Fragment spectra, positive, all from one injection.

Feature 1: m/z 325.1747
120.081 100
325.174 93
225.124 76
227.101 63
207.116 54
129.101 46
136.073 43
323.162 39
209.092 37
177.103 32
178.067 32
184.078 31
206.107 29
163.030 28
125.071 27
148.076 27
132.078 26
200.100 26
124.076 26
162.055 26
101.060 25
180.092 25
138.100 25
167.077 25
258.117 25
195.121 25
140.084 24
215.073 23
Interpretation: Low-mass fragments fit 120.081 C8H10N+, 101.060 C5H9O2+. Formula candidates: C16H25N2O5+ 0.22. Retention time: 1.0 min.

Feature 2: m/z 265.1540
165.101 100 C9H13N2O+ loss of C5H8O2
265.153 95 precursor
166.107 24
147.091 17 C9H11N2+ loss of C5H10O3
123.091 17 C7H11N2+ loss of C7H10O3
163.086 11 C9H11N2O+ loss of C5H10O2
263.140 11
190.089 10
129.103 10 C6H13N2O+ loss of C8H8O2
134.058 10
205.138 9
148.084 9
220.061 9
149.105 9
110.070 9
101.062 8
105.046 8
119.078 8
167.112 7
132.073 7
162.065 7
194.098 7
164.084 7
219.103 7 C13H15O3+ loss of CH6N2
246.131 7
178.087 7 C10H12NO2+ loss of C4H9NO
222.086 7
144.046 7
Interpretation: Likely formula C14H20N2O3 ([M+H]+, ion C14H21N2O3+). This scan alone may not settle the call. Retention time: 0.8 min.

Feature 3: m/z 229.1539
184.133 100 C10H18NO2+ loss of CH3NO
166.122 63 C10H16NO+ loss of CH5NO2
138.091 39 C8H12NO+ loss of C3H9NO2
116.070 25 C5H10NO2+ loss of C6H11NO
185.137 15
182.120 14
148.110 12
166.083 12
184.092 12
184.087 11
110.977 10
142.051 9 C6H8NO3+ loss of C5H13N
107.087 9
167.124 9
151.052 8
184.165 8
132.103 8
110.095 8 C7H12N+ loss of C4H9NO3
110.072 8
121.096 7 C4H13N2O2+ loss of C7H8O
136.075 7 C8H10NO+ loss of C3H11NO2
168.067 7
139.093 7
170.057 7
153.065 7
129.076 7
138.128 7 C9H16N+ loss of C2H5NO3
183.066 6
Interpretation: Tentative composition C11H21N2O3+. This scan alone may not settle the call. Retention time: 1.0 min.

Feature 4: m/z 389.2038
389.202 100 precursor
299.167 15
132.103 14
188.067 12 C6H10N3O4+
243.131 8 C6H19N4O6+ loss of C10H10O
102.056 8
167.076 7
146.059 7 C7H6N4+•
146.091 7
371.185 7
197.123 7
372.172 7
370.150 7
246.117 6
181.102 6 C14H13+
222.111 6
184.103 6
158.119 6
231.170 6 C11H23N2O3+ loss of C5H6N2O4
258.112 6 C15H16NO3+ loss of CH13N3O4
159.088 6 C5H11N4O2+
231.094 5 C4H15N4O7+ loss of C12H14
198.109 5 C5H16N3O5+ loss of C11H13NO2
224.091 5 C11H14NO4+ loss of C5H15N3O3
144.080 5 C10H10N+
164.080 5
108.044 5 C6H6NO+
99.043 5 C5H7O2+
Interpretation: Likely formula C16H28N4O7 ([M+H]+, ion C16H29N4O7+). This scan alone may not settle the call. Retention time: 1.2 min.

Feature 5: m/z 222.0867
134.060 100 C8H8NO+ loss of C2H4N2O2
186.089 96
185.081 73
108.069 70 C6H8N2+•
107.060 35 C6H7N2+ loss of C4H5NO3
120.081 32 C8H10N+ loss of C2H2N2O3
187.090 11
109.071 9
119.037 8
222.087 8 precursor
169.061 8 C7H9N2O3+ loss of C3H3N
170.070 7
159.078 7
135.063 7
103.053 6 C8H7+ loss of C2H5N3O3
204.074 5
168.053 5
110.071 5
124.075 4 C7H10NO+ loss of C3H2N2O2
106.065 4 C7H8N+ loss of C3H4N2O3
158.071 4 C9H8N3+ loss of CH2O2 + H2O
176.079 4
118.065 4
121.084 4
166.084 3
190.062 3
111.043 3
144.064 3
Interpretation: Tentative composition C10H12N3O3+. The call may need more than this one scan. Retention time: 0.9 min.

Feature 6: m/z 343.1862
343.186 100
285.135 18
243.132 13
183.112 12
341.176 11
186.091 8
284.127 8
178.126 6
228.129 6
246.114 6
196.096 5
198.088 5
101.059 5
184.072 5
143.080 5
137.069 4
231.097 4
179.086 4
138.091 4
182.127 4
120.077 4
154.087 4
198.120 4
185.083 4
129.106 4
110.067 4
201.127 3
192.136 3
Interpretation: Low-mass fragments fit 154.087 C8H12NO2+. Retention time: 0.8 min.

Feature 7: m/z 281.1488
136.075 100 C8H10NO+ loss of C6H11NO3
263.138 86 C14H19N2O3+ loss of H2O
281.148 58 precursor
163.087 29 C9H11N2O+ loss of C5H10O3
119.049 22 C8H7O+ loss of C6H14N2O3
183.112 17 C9H15N2O2+ loss of C5H6O2
162.081 14
137.076 13
262.128 12
161.070 12 C9H9N2O+ loss of C5H12O3
120.081 11 C8H10N+ loss of C6H11NO4
144.066 10 C6H10NO3+ loss of C8H11NO
261.125 10
279.128 10
264.135 10
145.074 9
116.069 9
123.078 8
160.070 8
129.102 8 C6H13N2O+ loss of C8H8O3
219.111 8 C12H15N2O2+ loss of C2H6O2
181.096 8 C9H13N2O2+ loss of C5H8O2
180.097 8
118.067 7
222.078 7 C11H12NO4+ loss of C3H9N
135.089 7
104.060 7
121.066 7 C8H9O+ loss of C6H12N2O3
Interpretation: Tentatively Tyrosyl-Valine, CC(C)C(NC(=O)C(N)Cc1ccc(O)cc1)C(=O)O or a related isomer (C14H20N2O4, [M+H]+). Retention time: 0.8 min.
Candidates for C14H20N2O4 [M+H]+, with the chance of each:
- Tyrosyl-Valine, CC(C)C(NC(=O)C(N)Cc1ccc(O)cc1)C(=O)O, p=0.23
- other, p=0.77

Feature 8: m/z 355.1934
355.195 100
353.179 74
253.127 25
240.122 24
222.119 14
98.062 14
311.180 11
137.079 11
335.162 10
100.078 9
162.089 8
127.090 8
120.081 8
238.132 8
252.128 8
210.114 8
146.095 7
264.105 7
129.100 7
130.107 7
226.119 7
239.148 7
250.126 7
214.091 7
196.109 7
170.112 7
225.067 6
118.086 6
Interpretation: Low-mass fragments fit 120.081 C8H10N+, 118.086 C5H12NO2+. Retention time: 1.2 min.

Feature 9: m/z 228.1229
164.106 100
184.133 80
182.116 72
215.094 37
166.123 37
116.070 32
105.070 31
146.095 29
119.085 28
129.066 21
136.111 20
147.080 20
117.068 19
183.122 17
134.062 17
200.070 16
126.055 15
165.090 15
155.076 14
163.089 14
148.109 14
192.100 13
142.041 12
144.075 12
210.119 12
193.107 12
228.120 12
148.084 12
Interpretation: Composition C11H18NO4+; not identified further. This scan alone may not settle the call. Retention time: 0.8 min.

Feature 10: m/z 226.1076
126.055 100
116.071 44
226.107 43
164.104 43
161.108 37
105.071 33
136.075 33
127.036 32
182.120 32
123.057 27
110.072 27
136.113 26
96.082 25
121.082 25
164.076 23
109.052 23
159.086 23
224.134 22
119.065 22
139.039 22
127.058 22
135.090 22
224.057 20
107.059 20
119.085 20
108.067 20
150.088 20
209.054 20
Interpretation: Likely formula C11H15NO4 ([M+H]+, ion C11H16NO4+). Retention time: 0.9 min.

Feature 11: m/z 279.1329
261.124 100 C14H17N2O3+ loss of H2O
231.077 78 C12H11N2O3+ loss of C2H8O
263.139 64
161.071 37 C9H9N2O+ loss of C5H10O3
163.087 32 C9H11N2O+ loss of C5H8O3
136.075 32 C8H10NO+ loss of C6H9NO3
279.132 27 precursor
120.082 26
232.077 25
110.071 22
116.072 22 C5H10NO2+ loss of C9H9NO2
185.071 22 C11H9N2O+ loss of C3H10O3
200.068 21
277.153 20
262.124 20
119.048 20 C8H7O+ loss of C6H12N2O3
158.058 17
144.066 17 C6H10NO3+ loss of C8H9NO
121.079 15
131.049 14 C9H7O+ loss of C5H12N2O3
175.085 14
170.074 14
129.101 13 C6H13N2O+ loss of C8H6O3
133.077 13
130.064 13
277.083 13
264.138 12
145.068 12
Interpretation: Tentative composition C14H19N2O4+. This scan alone may not settle the call. Retention time: 0.9 min.

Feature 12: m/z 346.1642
285.135 100 C17H19NO3+•
346.163 72 precursor
186.090 31 C12H12NO+ loss of C7H12O4
284.126 30
286.138 27
246.113 23 C14H16NO3+ loss of C5H8O2
183.112 21
344.189 19
185.083 15 C12H11NO+•
154.047 11
184.076 10 C12H10NO+ loss of C7H14O4
171.074 10
168.079 10 C12H10N+ loss of C7H14O5
201.122 9
112.083 9
136.078 9
268.133 9 C17H18NO2+ loss of C2H6O3
189.088 9
129.106 8
110.070 8
274.137 8
256.127 8
150.086 8
198.113 8 C10H16NO3+ loss of C9H8O2
179.130 8
247.115 7
248.104 7
144.066 7 C6H10NO3+
Interpretation: Tentative composition C19H24NO5+. This scan alone may not settle the call. Retention time: 1.0 min.

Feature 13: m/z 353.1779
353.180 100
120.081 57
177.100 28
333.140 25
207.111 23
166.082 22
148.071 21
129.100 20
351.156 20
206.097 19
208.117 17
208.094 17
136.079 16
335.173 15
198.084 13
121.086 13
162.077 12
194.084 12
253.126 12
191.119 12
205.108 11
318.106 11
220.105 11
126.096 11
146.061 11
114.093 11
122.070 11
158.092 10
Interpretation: Low-mass fragments fit 158.092 C6H12N3O2+, 120.081 C8H10N+. Retention time: 0.9 min.

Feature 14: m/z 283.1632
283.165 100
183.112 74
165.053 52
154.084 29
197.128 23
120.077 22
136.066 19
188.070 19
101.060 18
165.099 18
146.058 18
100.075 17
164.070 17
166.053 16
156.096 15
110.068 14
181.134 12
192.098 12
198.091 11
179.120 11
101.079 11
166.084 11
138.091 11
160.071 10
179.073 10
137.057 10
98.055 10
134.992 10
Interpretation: Losses from the precursor: C3H9NO2 to 192.098. Retention time: 1.1 min.

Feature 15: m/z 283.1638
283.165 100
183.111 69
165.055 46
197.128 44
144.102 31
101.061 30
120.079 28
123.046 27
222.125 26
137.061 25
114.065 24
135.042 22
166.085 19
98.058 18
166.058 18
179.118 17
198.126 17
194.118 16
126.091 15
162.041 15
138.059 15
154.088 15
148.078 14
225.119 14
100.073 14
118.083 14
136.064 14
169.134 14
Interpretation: Low-mass fragments fit 144.102 C7H14NO2+, 101.061 C5H9O2+. Retention time: 1.1 min.

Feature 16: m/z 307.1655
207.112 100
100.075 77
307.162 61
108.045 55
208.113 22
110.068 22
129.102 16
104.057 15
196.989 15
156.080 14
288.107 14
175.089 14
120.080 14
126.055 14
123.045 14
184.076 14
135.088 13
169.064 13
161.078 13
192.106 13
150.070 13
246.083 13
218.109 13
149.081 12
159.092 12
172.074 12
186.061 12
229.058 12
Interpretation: Low-mass fragments fit 156.080 C11H10N+, 123.045 C7H7O2+, 108.045 C6H6NO+. Retention time: 0.9 min.

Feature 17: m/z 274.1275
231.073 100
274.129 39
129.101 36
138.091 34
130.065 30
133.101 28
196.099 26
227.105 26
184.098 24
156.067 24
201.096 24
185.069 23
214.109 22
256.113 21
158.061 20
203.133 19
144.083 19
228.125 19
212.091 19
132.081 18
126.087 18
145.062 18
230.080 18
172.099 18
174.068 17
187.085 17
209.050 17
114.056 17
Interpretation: Low-mass fragments fit 133.101 C10H13+, 132.081 C9H10N+, 130.065 C9H8N+. Retention time: 1.0 min.

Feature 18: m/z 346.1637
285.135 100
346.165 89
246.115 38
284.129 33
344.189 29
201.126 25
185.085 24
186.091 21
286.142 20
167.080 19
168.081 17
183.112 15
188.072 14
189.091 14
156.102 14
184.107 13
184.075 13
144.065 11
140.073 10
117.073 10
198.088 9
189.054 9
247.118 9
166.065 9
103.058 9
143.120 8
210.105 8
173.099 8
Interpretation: Losses from the precursor: C2H4O2 to 286.142. Low-mass fragments fit 144.065 C6H10NO3+. Retention time: 1.0 min.

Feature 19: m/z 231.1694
184.132 100 C10H18NO2+ loss of CH5NO
166.122 84 C10H16NO+ loss of CH7NO2
215.093 34
200.070 30
185.088 21
185.136 21
116.070 14 C5H10NO2+ loss of C6H13NO
172.075 13
166.087 13
156.097 13
165.108 12
100.073 11
158.096 11
117.065 10 C4H9N2O2+ loss of C7H14O
157.098 10
131.075 9
227.071 9
106.077 9
115.051 9 C4H7N2O2+ loss of C7H16O
129.105 9
130.064 9
167.124 9
120.078 9
133.050 9
110.068 8
184.043 8
112.074 8
145.089 8
Interpretation: Tentative composition C11H23N2O3+. This scan alone may not settle the call. Retention time: 0.8 min.

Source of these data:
Species: Homo sapiens
MS platform: maXis
Study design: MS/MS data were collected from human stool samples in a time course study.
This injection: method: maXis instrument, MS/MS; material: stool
Dataset: Human Stool Study from Human Stool
Repository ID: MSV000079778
